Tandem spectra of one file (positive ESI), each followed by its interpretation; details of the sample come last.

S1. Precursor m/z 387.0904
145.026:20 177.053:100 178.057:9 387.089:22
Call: Tentatively O-Feruloylgalactaric acid, COc1cc(C=CC(=O)OC(C(=O)O)C(O)C(O)C(O)C(=O)O)ccc1O (C16H18O11, [M+H]+). Confidence 0.50. It comes off at 81 s.
Structure candidates for C16H18O11 [M+H]+, most likely first: O-Feruloylgalactaric acid, COc1cc(C=CC(=O)OC(C(=O)O)C(O)C(O)C(O)C(=O)O)ccc1O, p=0.50 | other, p=0.50

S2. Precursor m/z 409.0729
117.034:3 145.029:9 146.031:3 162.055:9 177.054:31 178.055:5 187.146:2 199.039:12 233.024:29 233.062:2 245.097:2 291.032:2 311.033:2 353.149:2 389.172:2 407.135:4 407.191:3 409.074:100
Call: Ion C16H18NaO11+, likely [M+Na]+ of C16H18O11; structure open. A better scan would help confirm this. Confidence 0.75. It comes off at 95 s.
Structure candidates for C16H18O11 [M+Na]+, most likely first: O-Feruloylgalactaric acid, COc1cc(C=CC(=O)OC(C(=O)O)C(O)C(O)C(O)C(=O)O)ccc1O, p=0.15 | other, p=0.85

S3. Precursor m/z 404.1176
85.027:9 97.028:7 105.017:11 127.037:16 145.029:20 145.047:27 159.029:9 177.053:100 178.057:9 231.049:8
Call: [M+NH4]+ of C16H18O11, probably O-Feruloylgalactaric acid, COc1cc(C=CC(=O)OC(C(=O)O)C(O)C(O)C(O)C(=O)O)ccc1O. This ion alone may not settle the call. Confidence 0.79. It comes off at 95 s.

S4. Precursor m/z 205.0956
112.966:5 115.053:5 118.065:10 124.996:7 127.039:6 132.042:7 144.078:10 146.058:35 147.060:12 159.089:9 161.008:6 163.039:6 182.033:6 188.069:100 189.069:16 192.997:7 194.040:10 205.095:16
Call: Mass differences fit NH3 to 188.069. [M+H]+ of C11H12N2O2, probably Tryptophan, NC(Cc1c[nH]c2ccccc12)C(=O)O. A better scan would help confirm this. Confidence 0.72. It comes off at 81 s.
Structure candidates for C11H12N2O2 [M+H]+, most likely first: Tryptophan, NC(Cc1c[nH]c2ccccc12)C(=O)O, p=0.72 | other, p=0.28

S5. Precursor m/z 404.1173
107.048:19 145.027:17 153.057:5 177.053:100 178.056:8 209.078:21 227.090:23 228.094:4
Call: Best ion formula, uncertain: C16H22NO11+. This ion alone may not settle the call. Confidence 0.81. It comes off at 91 s.

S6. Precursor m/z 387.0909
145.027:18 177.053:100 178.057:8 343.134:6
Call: Tentatively O-Feruloylgalactaric acid, COc1cc(C=CC(=O)OC(C(=O)O)C(O)C(O)C(O)C(=O)O)ccc1O (C16H18O11, [M+H]+). Confidence 0.50. It comes off at 94 s.
Structure candidates for C16H18O11 [M+H]+, most likely first: O-Feruloylgalactaric acid, COc1cc(C=CC(=O)OC(C(=O)O)C(O)C(O)C(O)C(=O)O)ccc1O, p=0.50 | other, p=0.50

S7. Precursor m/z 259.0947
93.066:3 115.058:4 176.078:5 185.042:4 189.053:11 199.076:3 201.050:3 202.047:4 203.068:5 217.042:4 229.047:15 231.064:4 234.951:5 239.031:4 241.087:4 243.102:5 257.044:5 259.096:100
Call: Mass differences fit C2H4 to 231.064. The ion is C15H15O4+. It comes off at 88 s.

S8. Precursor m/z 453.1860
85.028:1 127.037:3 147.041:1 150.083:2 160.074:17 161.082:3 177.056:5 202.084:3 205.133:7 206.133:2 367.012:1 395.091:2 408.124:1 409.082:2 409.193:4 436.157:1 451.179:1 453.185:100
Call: Ion C21H29N2O9+, likely [M+H]+ of C21H28N2O9; structure open. A better scan would help confirm this. Confidence 0.90. It comes off at 81 s.
Structure candidates for C21H28N2O9 [M+H]+, most likely first: CN(C)CCc1c[nH]c2ccc(OC3OC(COC(=O)CC(=O)O)C(O)C(O)C3O)cc12 (in silico), p=0.10 | CN(C)CCc1c[nH]c2cccc(OC3OC(COC(=O)CC(=O)O)C(O)C(O)C3O)c12 (in silico), p=0.05 | other, p=0.85

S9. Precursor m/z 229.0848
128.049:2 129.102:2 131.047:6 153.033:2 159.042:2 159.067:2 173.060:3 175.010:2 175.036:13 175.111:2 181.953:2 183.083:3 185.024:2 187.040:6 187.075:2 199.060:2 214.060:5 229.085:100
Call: Mass differences fit C2H2O to 187.075. No formula scored well. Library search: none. It comes off at 86 s.

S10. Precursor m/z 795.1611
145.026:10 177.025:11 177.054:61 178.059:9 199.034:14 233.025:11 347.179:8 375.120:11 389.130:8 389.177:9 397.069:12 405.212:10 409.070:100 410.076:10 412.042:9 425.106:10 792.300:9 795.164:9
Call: Tentatively O-Feruloylgalactaric acid, COc1cc(C=CC(=O)OC(C(=O)O)C(O)C(O)C(O)C(=O)O)ccc1O (C16H18O11, [2M+Na]+). This ion alone may not settle the call. Confidence 0.61. It comes off at 91 s.

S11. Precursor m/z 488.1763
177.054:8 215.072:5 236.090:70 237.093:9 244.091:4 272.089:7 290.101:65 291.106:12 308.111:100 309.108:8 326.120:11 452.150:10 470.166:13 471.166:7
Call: Mass differences fit H2O to 470.166, C6H12O6 to 308.111. Best ion formula, uncertain: C21H30NO12+. A better scan would help confirm this. Confidence 0.80. It comes off at 87 s.

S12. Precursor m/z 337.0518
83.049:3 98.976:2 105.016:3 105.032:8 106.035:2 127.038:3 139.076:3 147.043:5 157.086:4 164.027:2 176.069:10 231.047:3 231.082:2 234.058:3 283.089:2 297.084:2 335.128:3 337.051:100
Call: The ion is C13H14NaO9+. This ion alone may not settle the call. It comes off at 83 s.

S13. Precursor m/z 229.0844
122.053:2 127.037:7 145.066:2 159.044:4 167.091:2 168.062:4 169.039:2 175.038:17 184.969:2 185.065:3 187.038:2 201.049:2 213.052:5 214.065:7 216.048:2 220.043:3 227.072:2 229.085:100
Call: Mass differences fit C3H6 to 187.038. The ion is C14H13O3+. It comes off at 79 s.

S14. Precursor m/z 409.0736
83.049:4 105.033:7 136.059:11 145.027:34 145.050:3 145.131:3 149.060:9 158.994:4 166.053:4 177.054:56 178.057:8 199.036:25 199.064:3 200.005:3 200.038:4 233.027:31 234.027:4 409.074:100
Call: [M+Na]+ of C16H18O11, probably O-Feruloylgalactaric acid, COc1cc(C=CC(=O)OC(C(=O)O)C(O)C(O)C(O)C(=O)O)ccc1O. Confidence 0.81. It comes off at 86 s.
Structure candidates for C16H18O11 [M+Na]+, most likely first: O-Feruloylgalactaric acid, COc1cc(C=CC(=O)OC(C(=O)O)C(O)C(O)C(O)C(=O)O)ccc1O, p=0.81 | other, p=0.19

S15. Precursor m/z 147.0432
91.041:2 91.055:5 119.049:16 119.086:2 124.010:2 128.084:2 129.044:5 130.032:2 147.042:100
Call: Mass differences fit CO to 119.049. The ion is C9H7O2+. It comes off at 92 s.

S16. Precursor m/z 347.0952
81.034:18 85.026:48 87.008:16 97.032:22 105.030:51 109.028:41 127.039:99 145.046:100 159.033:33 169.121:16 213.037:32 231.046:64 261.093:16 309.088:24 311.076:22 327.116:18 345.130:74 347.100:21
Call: Mass differences fit C3H2O3 to 261.093. Best ion formula, uncertain: C14H19O10+. A better scan would help confirm this. It comes off at 82 s.

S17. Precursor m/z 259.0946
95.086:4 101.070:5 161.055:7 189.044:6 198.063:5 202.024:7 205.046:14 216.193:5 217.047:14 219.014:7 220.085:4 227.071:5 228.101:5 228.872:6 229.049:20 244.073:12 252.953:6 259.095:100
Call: Mass differences fit C3H6 to 217.047. Small ions: 101.070 C4H9N2O+, 95.086 C7H11+. No formula scored well. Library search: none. It comes off at 88 s.

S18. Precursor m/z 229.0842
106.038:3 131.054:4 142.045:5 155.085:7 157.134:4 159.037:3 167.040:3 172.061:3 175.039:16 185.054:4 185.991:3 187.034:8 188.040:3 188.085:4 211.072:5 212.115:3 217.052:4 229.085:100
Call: Mass differences fit H2O to 211.072, C2H2O3 to 155.085. The ion is C14H13O3+. It comes off at 86 s.

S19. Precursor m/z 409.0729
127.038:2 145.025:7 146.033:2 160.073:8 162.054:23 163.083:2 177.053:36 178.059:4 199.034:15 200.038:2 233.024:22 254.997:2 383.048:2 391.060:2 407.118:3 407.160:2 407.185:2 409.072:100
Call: [M+Na]+ of C16H18O11, probably O-Feruloylgalactaric acid, COc1cc(C=CC(=O)OC(C(=O)O)C(O)C(O)C(O)C(=O)O)ccc1O. Confidence 0.80. It comes off at 94 s.
Structure candidates for C16H18O11 [M+Na]+, most likely first: O-Feruloylgalactaric acid, COc1cc(C=CC(=O)OC(C(=O)O)C(O)C(O)C(O)C(=O)O)ccc1O, p=0.80 | other, p=0.20

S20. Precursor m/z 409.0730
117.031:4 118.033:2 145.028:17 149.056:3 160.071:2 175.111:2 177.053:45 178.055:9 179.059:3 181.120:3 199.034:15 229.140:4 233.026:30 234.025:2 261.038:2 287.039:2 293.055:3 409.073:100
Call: [M+Na]+ of C16H18O11, probably O-Feruloylgalactaric acid, COc1cc(C=CC(=O)OC(C(=O)O)C(O)C(O)C(O)C(=O)O)ccc1O. Class: Organooxygen compounds. Confidence 0.82. It comes off at 89 s.
Structure candidates for C16H18O11 [M+Na]+, most likely first: O-Feruloylgalactaric acid, COc1cc(C=CC(=O)OC(C(=O)O)C(O)C(O)C(O)C(=O)O)ccc1O, p=0.82 | other, p=0.18

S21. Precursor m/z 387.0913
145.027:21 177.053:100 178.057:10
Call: Tentatively O-Feruloylgalactaric acid, COc1cc(C=CC(=O)OC(C(=O)O)C(O)C(O)C(O)C(=O)O)ccc1O (C16H18O11, [M+H]+). Confidence 0.50. It comes off at 86 s.
Structure candidates for C16H18O11 [M+H]+, most likely first: O-Feruloylgalactaric acid, COc1cc(C=CC(=O)OC(C(=O)O)C(O)C(O)C(O)C(=O)O)ccc1O, p=0.50 | other, p=0.50

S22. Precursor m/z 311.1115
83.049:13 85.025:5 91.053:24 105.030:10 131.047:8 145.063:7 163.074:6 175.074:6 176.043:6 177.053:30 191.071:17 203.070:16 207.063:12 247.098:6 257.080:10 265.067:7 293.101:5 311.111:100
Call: Mass differences fit H2O to 293.101, 3 H2O to 257.080, C6H12O6 to 131.047. Best ion formula, uncertain: C15H19O7+. Confidence 0.59. It comes off at 83 s.

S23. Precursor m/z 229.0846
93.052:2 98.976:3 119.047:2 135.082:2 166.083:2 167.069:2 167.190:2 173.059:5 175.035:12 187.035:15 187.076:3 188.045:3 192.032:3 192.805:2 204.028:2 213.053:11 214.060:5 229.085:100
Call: The ion is C14H13O3+. It comes off at 95 s.

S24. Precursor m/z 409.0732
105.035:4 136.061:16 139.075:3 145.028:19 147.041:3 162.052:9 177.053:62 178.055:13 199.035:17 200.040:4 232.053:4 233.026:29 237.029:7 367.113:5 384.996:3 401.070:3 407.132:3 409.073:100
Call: [M+Na]+ of C16H18O11, probably O-Feruloylgalactaric acid, COc1cc(C=CC(=O)OC(C(=O)O)C(O)C(O)C(O)C(=O)O)ccc1O. Confidence 0.79. It comes off at 87 s.
Structure candidates for C16H18O11 [M+Na]+, most likely first: O-Feruloylgalactaric acid, COc1cc(C=CC(=O)OC(C(=O)O)C(O)C(O)C(O)C(=O)O)ccc1O, p=0.79 | other, p=0.21

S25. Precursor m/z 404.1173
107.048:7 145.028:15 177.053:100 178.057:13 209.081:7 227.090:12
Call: [M+NH4]+ of C16H18O11, probably O-Feruloylgalactaric acid, COc1cc(C=CC(=O)OC(C(=O)O)C(O)C(O)C(O)C(=O)O)ccc1O. Confidence 0.79. It comes off at 90 s.
Structure candidates for C16H18O11 [M+NH4]+, most likely first: O-Feruloylgalactaric acid, COc1cc(C=CC(=O)OC(C(=O)O)C(O)C(O)C(O)C(=O)O)ccc1O, p=0.79 | other, p=0.21

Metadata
Organism or sample type: Citrus sinensis
Acquired on: maXis 4G
Preparation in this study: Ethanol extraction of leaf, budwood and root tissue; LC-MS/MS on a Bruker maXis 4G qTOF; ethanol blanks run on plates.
Strain: Parson Brown scion
Health: Survivor
Material: Budwood
Extract: ethanol
Genotype: rootstock Sour Orange
Setting: orchard grove
Disease rating: 2.5
Data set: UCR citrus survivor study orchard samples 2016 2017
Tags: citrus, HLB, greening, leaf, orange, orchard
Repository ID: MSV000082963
